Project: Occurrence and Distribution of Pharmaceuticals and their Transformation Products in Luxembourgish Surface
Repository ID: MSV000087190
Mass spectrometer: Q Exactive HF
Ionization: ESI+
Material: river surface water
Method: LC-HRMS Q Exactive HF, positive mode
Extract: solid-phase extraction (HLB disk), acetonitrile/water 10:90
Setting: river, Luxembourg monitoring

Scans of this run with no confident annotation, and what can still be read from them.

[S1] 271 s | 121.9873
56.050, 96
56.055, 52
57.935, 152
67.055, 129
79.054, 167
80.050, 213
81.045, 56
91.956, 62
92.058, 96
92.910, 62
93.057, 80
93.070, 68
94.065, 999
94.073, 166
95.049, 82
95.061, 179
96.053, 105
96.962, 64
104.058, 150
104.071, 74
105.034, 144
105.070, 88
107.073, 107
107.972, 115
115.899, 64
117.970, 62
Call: Unknown.

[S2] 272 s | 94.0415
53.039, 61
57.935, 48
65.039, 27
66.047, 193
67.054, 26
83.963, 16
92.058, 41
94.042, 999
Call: Precursor loses CO to 66.047. Fragments with one fitting formula: 65.039 C5H5+, 53.039 C4H5+.

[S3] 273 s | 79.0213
61.011, 223 C2H5S+ loss of H2O
62.019, 55
63.998, 643
79.021, 999 C2H7OS+ precursor
Call: Dimethyl sulfoxide, C[S+](C)[O-]; C2H6OS, [M+H]+. No standard was run.
Possible structures for C2H6OS [M+H]+ (probability): Dimethyl sulfoxide, C[S+](C)[O-] (0.90); not listed (0.10)

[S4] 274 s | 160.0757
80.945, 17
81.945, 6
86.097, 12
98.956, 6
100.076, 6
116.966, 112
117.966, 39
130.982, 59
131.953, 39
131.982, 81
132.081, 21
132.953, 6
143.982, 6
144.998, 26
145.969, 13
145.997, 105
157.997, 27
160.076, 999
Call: Precursor loses CO to 132.081. Fragments with one fitting formula: 132.081 C9H10N+, 86.097 C5H12N+.

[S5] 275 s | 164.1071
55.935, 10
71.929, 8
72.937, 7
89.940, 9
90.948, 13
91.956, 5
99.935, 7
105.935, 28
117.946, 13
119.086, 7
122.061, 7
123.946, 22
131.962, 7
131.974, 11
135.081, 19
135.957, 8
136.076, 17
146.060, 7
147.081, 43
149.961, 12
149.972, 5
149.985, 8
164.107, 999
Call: Ion C10H14NO+, likely [M+H]+ of C10H13NO; structure open.

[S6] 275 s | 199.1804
69.070, 45 C5H9+
74.097, 999 C4H12N+
83.086, 41 C6H11+
100.076, 321 C5H10NO+ loss of C6H13N
141.107, 216
144.998, 63
157.102, 44
171.117, 47
181.139, 534
184.993, 90
199.181, 423 C11H23N2O+ precursor
Call: Ion C11H23N2O+, likely [M+H]+ of C11H22N2O; structure open. A better scan would help confirm this.
Possible structures for C11H22N2O [M+H]+ (probability): 3-cyclohexyl-1,1-diethylurea, CCN(CC)C(=O)NC1CCCCC1 (0.18); not listed (0.82)

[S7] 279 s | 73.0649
53.039, 44
55.055, 999 C4H7+ loss of H2O
73.065, 539 C4H9O+ precursor
Call: Ion C4H9O+, likely [M+H]+ of C4H8O; structure open.
Possible structures for C4H8O [M+H]+ (probability): Butanone, CCC(C)=O (0.47); 2-methylpropanal, CC(C)C=O (0.11); not listed (0.42)

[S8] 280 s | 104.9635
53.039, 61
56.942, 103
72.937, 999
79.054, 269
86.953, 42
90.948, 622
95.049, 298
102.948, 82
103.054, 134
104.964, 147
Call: Reads as iron adduct ion (FeCH5O2+).

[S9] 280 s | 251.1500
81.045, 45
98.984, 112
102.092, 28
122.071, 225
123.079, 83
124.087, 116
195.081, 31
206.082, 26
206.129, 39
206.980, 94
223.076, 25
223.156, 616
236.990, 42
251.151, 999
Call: Formula candidates: C12H19N4O2+ 0.76. The first would be C12H18N4O2 as [M+H]+. Under C12H19N4O2+: fragment formulas: 223.156 C11H19N4O+, 206.129 C11H16N3O+, 124.087 C6H10N3+, 122.071 C6H8N3+, 102.092 C5H12NO+, 81.045 C4H5N2+. Precursor loses CO to 223.156.

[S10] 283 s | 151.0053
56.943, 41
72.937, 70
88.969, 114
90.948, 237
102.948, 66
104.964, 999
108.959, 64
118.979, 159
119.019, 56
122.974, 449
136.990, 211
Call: Reads as inorganic or metal-containing ion.

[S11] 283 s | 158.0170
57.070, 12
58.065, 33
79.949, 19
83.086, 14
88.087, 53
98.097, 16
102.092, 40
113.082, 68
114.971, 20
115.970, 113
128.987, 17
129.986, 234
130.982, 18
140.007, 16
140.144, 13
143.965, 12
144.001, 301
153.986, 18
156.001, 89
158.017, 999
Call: Reads as metal adduct ion.

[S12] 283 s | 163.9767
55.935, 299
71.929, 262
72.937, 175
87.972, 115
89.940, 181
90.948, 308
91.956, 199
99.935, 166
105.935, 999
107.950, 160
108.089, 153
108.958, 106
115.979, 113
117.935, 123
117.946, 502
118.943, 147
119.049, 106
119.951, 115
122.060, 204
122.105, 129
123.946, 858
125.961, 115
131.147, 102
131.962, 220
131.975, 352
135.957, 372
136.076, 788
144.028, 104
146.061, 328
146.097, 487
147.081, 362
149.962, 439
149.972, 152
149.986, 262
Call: Reads as inorganic or metal-containing ion.

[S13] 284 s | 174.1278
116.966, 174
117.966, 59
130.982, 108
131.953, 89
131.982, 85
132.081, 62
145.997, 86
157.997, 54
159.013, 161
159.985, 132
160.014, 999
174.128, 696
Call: Tentative composition C12H16N+. This ion alone may not settle the call. Some main peaks are unassigned, so the spectrum may be mixed.

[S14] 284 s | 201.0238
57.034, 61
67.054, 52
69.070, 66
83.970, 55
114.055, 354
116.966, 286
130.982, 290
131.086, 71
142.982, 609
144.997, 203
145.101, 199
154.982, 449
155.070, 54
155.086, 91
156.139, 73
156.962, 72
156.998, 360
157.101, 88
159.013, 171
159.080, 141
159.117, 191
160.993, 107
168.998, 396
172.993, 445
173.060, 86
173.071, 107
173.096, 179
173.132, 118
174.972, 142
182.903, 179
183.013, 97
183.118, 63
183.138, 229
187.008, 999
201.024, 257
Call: Precursor loses C2H4 to 172.993, CH4O to 168.998, C2H2O to 159.013, C2H6O to 154.982. Fragments with one fitting formula: 57.034 C3H5O+.

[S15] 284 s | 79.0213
61.011, 221 C2H5S+ loss of H2O
62.019, 52
63.998, 629
79.021, 999 C2H7OS+ precursor
Call: Dimethyl sulfoxide, C[S+](C)[O-]; C2H6OS, [M+H]+. No standard was run.
Possible structures for C2H6OS [M+H]+ (probability): Dimethyl sulfoxide, C[S+](C)[O-] (0.90); not listed (0.10)

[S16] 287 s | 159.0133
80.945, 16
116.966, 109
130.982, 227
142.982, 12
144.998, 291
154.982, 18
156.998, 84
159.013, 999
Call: Reads as inorganic or metal-containing ion. A better scan would help confirm this.
